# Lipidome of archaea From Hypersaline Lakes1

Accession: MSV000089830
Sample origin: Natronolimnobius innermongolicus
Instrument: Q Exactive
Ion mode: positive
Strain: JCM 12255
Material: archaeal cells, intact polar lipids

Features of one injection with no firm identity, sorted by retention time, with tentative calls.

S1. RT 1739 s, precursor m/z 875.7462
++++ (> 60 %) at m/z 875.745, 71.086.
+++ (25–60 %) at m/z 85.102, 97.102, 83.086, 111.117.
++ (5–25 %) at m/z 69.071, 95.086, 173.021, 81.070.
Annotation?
Fragments with one fitting formula: 111.117 C8H15+, 97.102 C7H13+, 95.086 C7H11+, 85.102 C6H13+, 83.086 C6H11+, 81.070 C6H9+, 71.086 C5H11+, 69.071 C5H9+. No formula scored well. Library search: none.

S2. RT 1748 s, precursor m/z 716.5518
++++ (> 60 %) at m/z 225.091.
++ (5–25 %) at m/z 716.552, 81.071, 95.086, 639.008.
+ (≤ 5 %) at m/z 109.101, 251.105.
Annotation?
Fragments with one fitting formula: 95.086 C7H11+, 81.071 C6H9+. No formula scored well. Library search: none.

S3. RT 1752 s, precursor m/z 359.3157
++++ (> 60 %) at m/z 341.305.
+++ (25–60 %) at m/z 267.269 [C18H35O+ (loss of C3H8O3)], 57.071 [C4H9+], 71.086 [C5H11+], 95.086 [C7H11+], 85.102 [C6H13+], 109.102 [C8H13+].
++ (5–25 %) at m/z 97.102 [C7H13+], 81.071 [C6H9+], 83.086 [C6H11+].
What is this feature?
Probably MG 18:0, C21H42O4, as [M+H]+. Estimated probability 0.74.

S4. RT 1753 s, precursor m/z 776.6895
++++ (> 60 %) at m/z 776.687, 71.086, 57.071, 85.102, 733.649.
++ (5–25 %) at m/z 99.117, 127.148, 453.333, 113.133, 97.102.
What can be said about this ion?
Fragments with one fitting formula: 127.148 C9H19+, 113.133 C8H17+, 99.117 C7H15+, 97.102 C7H13+, 85.102 C6H13+, 71.086 C5H11+. No formula scored well. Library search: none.

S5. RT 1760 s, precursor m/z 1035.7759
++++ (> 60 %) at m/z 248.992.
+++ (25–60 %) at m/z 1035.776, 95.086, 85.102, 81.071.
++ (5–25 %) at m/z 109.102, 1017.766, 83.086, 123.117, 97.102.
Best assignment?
Fragments with one fitting formula: 123.117 C9H15+, 109.102 C8H13+, 97.102 C7H13+, 95.086 C7H11+, 85.102 C6H13+, 83.086 C6H11+, 81.071 C6H9+. No formula scored well. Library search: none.

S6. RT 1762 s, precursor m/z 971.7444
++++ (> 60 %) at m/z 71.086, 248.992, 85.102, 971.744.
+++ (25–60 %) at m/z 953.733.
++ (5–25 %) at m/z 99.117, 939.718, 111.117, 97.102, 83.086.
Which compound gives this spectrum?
Fragments with one fitting formula: 111.117 C8H15+, 99.117 C7H15+, 97.102 C7H13+, 85.102 C6H13+, 83.086 C6H11+, 71.086 C5H11+. No formula scored well. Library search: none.

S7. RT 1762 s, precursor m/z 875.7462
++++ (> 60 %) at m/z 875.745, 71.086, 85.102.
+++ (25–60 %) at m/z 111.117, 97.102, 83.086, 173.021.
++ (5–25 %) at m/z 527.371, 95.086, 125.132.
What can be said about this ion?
Fragments with one fitting formula: 111.117 C8H15+, 97.102 C7H13+, 95.086 C7H11+, 85.102 C6H13+, 83.086 C6H11+, 71.086 C5H11+. No formula scored well. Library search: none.

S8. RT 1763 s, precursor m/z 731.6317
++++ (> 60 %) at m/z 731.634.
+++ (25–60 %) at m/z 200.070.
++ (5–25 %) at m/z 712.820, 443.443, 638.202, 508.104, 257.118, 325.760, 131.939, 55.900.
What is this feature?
Tentative composition C48H84NaO3+. Another ion of the same compound would help confirm this.

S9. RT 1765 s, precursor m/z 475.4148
++++ (> 60 %) at m/z 107.050 [C7H7O+], 149.060 [C9H9O2+].
+++ (25–60 %) at m/z 167.070 [C9H11O3+].
++ (5–25 %) at m/z 163.112 [C11H15O+], 57.071 [C4H9+], 419.352.
+ (≤ 5 %) at m/z 71.086 [C5H11+].
Best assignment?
[M+H]+ of C31H54O3; probably octadecyl 3-(3-tert-butyl-4-hydroxyphenyl)propanoate, CCCCCCCCCCCCCCCCCCOC(=O)CCc1ccc(O)c(C(C)(C)C)c1 or a near isomer. Likely class: Fatty Acyls. Estimated probability 0.71.
Possible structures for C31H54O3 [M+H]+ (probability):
  octadecyl 3-(3-tert-butyl-4-hydroxyphenyl)propanoate, CCCCCCCCCCCCCCCCCCOC(=O)CCc1ccc(O)c(C(C)(C)C)c1 0.71
  tetradecyl 3-(3,5-ditert-butyl-4-hydroxyphenyl)propanoate, CCCCCCCCCCCCCCOC(=O)CCc1cc(C(C)(C)C)c(O)c(C(C)(C)C)c1 0.04
  not listed 0.25

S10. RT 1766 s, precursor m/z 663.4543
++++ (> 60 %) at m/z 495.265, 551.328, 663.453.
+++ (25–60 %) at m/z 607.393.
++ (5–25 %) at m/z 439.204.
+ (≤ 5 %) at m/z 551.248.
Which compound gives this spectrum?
Tentative composition C42H64O4P+. This spectrum alone may not be enough to confirm it.

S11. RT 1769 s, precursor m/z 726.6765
++++ (> 60 %) at m/z 81.071 [C6H9+], 95.086 [C7H11+], 109.102 [C8H13+], 149.133 [C11H17+], 121.101 [C9H13+].
+++ (25–60 %) at m/z 163.148 [C12H19+], 83.086 [C6H11+], 123.117 [C9H15+], 69.071 [C5H9+], 107.086 [C8H11+].
What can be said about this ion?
C48H88NO3+; most likely C48H84O3 as [M+NH4]+. No structure assigned. Estimated probability 0.76.

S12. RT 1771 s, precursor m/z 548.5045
++++ (> 60 %) at m/z 149.060 [C9H9O2+], 107.049 [C7H7O+].
+++ (25–60 %) at m/z 419.352, 167.070 [C9H11O3+].
++ (5–25 %) at m/z 475.414, 163.112 [C11H15O+], 57.071 [C4H9+], 205.122 [C13H17O2+], 71.086 [C5H11+].
Which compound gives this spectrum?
[M+NH4]+ of C35H62O3; probably Irganox 1076, CCCCCCCCCCCCCCCCCCOC(=O)CCc1cc(C(C)(C)C)c(O)c(C(C)(C)C)c1 or a near isomer. Likely class: Fatty Acyls. Estimated probability 0.73.
Possible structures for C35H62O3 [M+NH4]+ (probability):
  Irganox 1076, CCCCCCCCCCCCCCCCCCOC(=O)CCc1cc(C(C)(C)C)c(O)c(C(C)(C)C)c1 0.73
  octadecyl 3-(2,3-ditert-butyl-4-hydroxyphenyl)propanoate, CCCCCCCCCCCCCCCCCCOC(=O)CCc1ccc(O)c(C(C)(C)C)c1C(C)(C)C 0.05
  not listed 0.22

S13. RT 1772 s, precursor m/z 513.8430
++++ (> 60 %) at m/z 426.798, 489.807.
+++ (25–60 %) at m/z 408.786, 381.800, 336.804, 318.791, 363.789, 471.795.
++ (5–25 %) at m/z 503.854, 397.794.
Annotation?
Likely inorganic or metal-containing ion. Estimated probability 0.80.

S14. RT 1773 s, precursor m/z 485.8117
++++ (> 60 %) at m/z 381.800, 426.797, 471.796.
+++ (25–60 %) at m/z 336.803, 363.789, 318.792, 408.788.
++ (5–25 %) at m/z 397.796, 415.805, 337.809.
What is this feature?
Likely inorganic or metal-containing ion. Estimated probability 0.80.

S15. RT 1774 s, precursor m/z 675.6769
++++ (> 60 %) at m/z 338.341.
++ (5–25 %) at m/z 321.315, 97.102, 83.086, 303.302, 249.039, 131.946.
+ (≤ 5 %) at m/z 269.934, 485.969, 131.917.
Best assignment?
Possibly a dimer of the ion at 338.341. Fragments with one fitting formula: 97.102 C7H13+, 83.086 C6H11+. No formula scored well. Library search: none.

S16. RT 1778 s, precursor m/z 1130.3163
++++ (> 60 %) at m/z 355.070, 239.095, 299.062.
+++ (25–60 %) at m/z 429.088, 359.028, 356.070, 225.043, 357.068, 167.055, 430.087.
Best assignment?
Likely siloxane background ion. Estimated probability 0.95.

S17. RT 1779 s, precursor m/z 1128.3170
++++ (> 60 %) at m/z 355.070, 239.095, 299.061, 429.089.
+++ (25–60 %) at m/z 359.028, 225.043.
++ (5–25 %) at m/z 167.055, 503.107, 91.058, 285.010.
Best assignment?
Likely siloxane background ion. Estimated probability 0.95.

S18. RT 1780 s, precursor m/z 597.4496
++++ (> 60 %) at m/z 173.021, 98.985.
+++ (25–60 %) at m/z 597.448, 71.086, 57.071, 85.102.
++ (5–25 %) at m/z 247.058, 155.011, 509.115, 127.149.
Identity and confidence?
Fragments with one fitting formula: 127.149 C9H19+, 85.102 C6H13+, 71.086 C5H11+. No formula scored well. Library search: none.

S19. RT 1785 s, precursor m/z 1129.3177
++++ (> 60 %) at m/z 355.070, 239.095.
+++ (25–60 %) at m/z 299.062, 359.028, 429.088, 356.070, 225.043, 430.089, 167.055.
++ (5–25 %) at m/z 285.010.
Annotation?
Likely siloxane background ion. Estimated probability 0.95.

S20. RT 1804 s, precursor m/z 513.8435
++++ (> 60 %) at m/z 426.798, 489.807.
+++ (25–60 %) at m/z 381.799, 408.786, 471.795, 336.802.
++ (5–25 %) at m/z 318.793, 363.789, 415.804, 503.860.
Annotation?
Likely inorganic or metal-containing ion. Estimated probability 0.80.

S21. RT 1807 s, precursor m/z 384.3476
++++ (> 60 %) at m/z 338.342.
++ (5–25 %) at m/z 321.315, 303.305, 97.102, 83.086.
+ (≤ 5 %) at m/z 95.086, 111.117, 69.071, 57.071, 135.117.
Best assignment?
Ion formula C23H46NO3+; adduct and structure open.

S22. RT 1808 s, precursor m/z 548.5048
++++ (> 60 %) at m/z 149.060 [C9H9O2+], 107.049 [C7H7O+].
+++ (25–60 %) at m/z 419.352, 167.070 [C9H11O3+].
++ (5–25 %) at m/z 475.415, 163.112 [C11H15O+], 57.071 [C4H9+].
+ (≤ 5 %) at m/z 205.123 [C13H17O2+], 71.086 [C5H11+], 85.102 [C6H13+].
Best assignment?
[M+NH4]+ of C35H62O3; probably Irganox 1076, CCCCCCCCCCCCCCCCCCOC(=O)CCc1cc(C(C)(C)C)c(O)c(C(C)(C)C)c1 or a near isomer. Likely class: Fatty Acyls. Estimated probability 0.73.
Possible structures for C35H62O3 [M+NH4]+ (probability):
  Irganox 1076, CCCCCCCCCCCCCCCCCCOC(=O)CCc1cc(C(C)(C)C)c(O)c(C(C)(C)C)c1 0.73
  octadecyl 3-(2,3-ditert-butyl-4-hydroxyphenyl)propanoate, CCCCCCCCCCCCCCCCCCOC(=O)CCc1ccc(O)c(C(C)(C)C)c1C(C)(C)C 0.05
  not listed 0.22

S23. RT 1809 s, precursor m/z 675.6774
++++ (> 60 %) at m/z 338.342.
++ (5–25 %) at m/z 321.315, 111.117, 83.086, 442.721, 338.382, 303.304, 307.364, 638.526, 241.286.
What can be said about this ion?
Ion formula C44H87N2O2+; adduct and structure open.

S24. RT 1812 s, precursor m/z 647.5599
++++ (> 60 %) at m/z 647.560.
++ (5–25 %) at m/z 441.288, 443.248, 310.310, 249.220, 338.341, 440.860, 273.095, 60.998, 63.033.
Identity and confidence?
Tentative composition C39H76NaO5+. Another ion of the same compound would help confirm this.

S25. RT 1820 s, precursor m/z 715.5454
++++ (> 60 %) at m/z 225.091, 81.071 [C6H9+].
+++ (25–60 %) at m/z 95.086 [C7H11+], 251.106, 109.101 [C8H13+], 121.101 [C9H13+], 187.075 [C12H11O2+], 227.107 [C15H15O2+], 149.133 [C11H17+], 69.071 [C5H9+].
What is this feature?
Tentative composition C51H71O2+. Estimated probability 0.52.

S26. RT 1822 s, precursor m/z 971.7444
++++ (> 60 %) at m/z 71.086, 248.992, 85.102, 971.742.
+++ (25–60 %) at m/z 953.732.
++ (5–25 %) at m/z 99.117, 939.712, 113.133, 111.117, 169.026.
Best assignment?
Fragments with one fitting formula: 113.133 C8H17+, 111.117 C8H15+, 99.117 C7H15+, 85.102 C6H13+, 71.086 C5H11+. No formula scored well. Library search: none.

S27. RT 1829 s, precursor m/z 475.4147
++++ (> 60 %) at m/z 107.049 [C7H7O+], 149.060 [C9H9O2+].
+++ (25–60 %) at m/z 167.070 [C9H11O3+].
++ (5–25 %) at m/z 163.112 [C11H15O+], 57.071 [C4H9+], 71.086 [C5H11+].
+ (≤ 5 %) at m/z 419.353 [C27H47O3+ (loss of C4H8)].
Which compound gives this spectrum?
[M+H]+ of C31H54O3; probably octadecyl 3-(3-tert-butyl-4-hydroxyphenyl)propanoate, CCCCCCCCCCCCCCCCCCOC(=O)CCc1ccc(O)c(C(C)(C)C)c1 or a near isomer. Likely class: Fatty Acyls. Estimated probability 0.71.
Possible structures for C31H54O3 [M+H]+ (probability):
  octadecyl 3-(3-tert-butyl-4-hydroxyphenyl)propanoate, CCCCCCCCCCCCCCCCCCOC(=O)CCc1ccc(O)c(C(C)(C)C)c1 0.71
  tetradecyl 3-(3,5-ditert-butyl-4-hydroxyphenyl)propanoate, CCCCCCCCCCCCCCOC(=O)CCc1cc(C(C)(C)C)c(O)c(C(C)(C)C)c1 0.04
  not listed 0.25

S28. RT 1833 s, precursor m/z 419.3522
++++ (> 60 %) at m/z 107.049 [C7H7O+].
+++ (25–60 %) at m/z 149.060 [C9H9O2+], 71.086 [C5H11+].
++ (5–25 %) at m/z 85.102 [C6H13+], 57.071 [C4H9+], 149.024, 127.148 [C9H19+], 121.065 [C8H9O+], 167.071 [C9H11O3+].
What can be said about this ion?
C27H47O3+; most likely C27H46O3 as [M+H]+. No structure assigned. Likely class: Fatty Acyls. Estimated probability 0.99.
Possible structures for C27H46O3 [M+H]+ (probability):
  octadecyl 3-(4-hydroxyphenyl)propanoate, CCCCCCCCCCCCCCCCCCOC(=O)CCc1ccc(O)cc1 0.29
  not listed 0.71

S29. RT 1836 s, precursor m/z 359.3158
++++ (> 60 %) at m/z 341.304.
+++ (25–60 %) at m/z 71.086 [C5H11+], 57.071 [C4H9+], 267.267, 95.086 [C7H11+].
++ (5–25 %) at m/z 85.102 [C6H13+], 109.101 [C8H13+], 97.102 [C7H13+], 81.070 [C6H9+], 123.116.
Identity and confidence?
Probably MG 18:0, C21H42O4, as [M+H]+. Estimated probability 0.74.

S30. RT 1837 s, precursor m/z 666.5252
++++ (> 60 %) at m/z 81.070 [C6H9+], 187.075 [C12H11O2+], 95.086 [C7H11+].
+++ (25–60 %) at m/z 109.102 [C8H13+], 149.132 [C11H17+], 135.117 [C10H15+], 121.102 [C9H13+], 123.117 [C9H15+], 137.133 [C10H17+], 253.122.
Identity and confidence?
Tentatively menaquinone-7, CC(C)=CCCC(C)=CCCC(C)=CCCC(C)=CCCC(C)=CCCC(C)=CCCC(C)=CCC1=C(C)C(=O)c2ccccc2C1=O or a related isomer (C46H64O2, [M+NH4]+). Likely class: Prenol lipids. Estimated probability 0.51.
Possible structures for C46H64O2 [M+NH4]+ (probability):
  menaquinone-7, CC(C)=CCCC(C)=CCCC(C)=CCCC(C)=CCCC(C)=CCCC(C)=CCCC(C)=CCC1=C(C)C(=O)c2ccccc2C1=O 0.25
  CC(C)=CCCC(C)=CCCC(C)=CCCC(C)=CC(CC=C(C)CCC=C(C)CCC=C(C)C)C1=C(C)C(=O)c2ccccc2C1=O 0.04
  not listed 0.71

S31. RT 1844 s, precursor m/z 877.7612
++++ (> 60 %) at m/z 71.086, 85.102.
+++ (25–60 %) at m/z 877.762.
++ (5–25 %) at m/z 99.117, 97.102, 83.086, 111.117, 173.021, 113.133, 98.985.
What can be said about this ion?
Fragments with one fitting formula: 113.133 C8H17+, 111.117 C8H15+, 99.117 C7H15+, 97.102 C7H13+, 85.102 C6H13+, 83.086 C6H11+, 71.086 C5H11+. No formula scored well. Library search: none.

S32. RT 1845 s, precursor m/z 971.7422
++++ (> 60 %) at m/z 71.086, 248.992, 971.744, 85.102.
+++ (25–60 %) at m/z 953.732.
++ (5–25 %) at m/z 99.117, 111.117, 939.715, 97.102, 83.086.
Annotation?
Fragments with one fitting formula: 111.117 C8H15+, 99.117 C7H15+, 97.102 C7H13+, 85.102 C6H13+, 83.086 C6H11+, 71.086 C5H11+. No formula scored well. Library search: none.

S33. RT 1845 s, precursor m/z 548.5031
++++ (> 60 %) at m/z 149.060 [C9H9O2+], 107.049 [C7H7O+].
+++ (25–60 %) at m/z 419.352, 167.070 [C9H11O3+].
++ (5–25 %) at m/z 475.414, 163.112 [C11H15O+], 57.071 [C4H9+], 205.122 [C13H17O2+].
+ (≤ 5 %) at m/z 71.086 [C5H11+].
Which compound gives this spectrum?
[M+NH4]+ of C35H62O3; probably Irganox 1076, CCCCCCCCCCCCCCCCCCOC(=O)CCc1cc(C(C)(C)C)c(O)c(C(C)(C)C)c1 or a near isomer. Estimated probability 0.73.
Possible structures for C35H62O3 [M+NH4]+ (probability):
  Irganox 1076, CCCCCCCCCCCCCCCCCCOC(=O)CCc1cc(C(C)(C)C)c(O)c(C(C)(C)C)c1 0.73
  octadecyl 3-(2,3-ditert-butyl-4-hydroxyphenyl)propanoate, CCCCCCCCCCCCCCCCCCOC(=O)CCc1ccc(O)c(C(C)(C)C)c1C(C)(C)C 0.05
  not listed 0.22

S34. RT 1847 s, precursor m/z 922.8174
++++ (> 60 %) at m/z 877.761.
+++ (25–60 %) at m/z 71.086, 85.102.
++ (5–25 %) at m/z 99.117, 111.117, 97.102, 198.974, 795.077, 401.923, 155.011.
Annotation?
Fragments with one fitting formula: 111.117 C8H15+, 99.117 C7H15+, 97.102 C7H13+, 85.102 C6H13+, 71.086 C5H11+. No formula scored well. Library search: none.
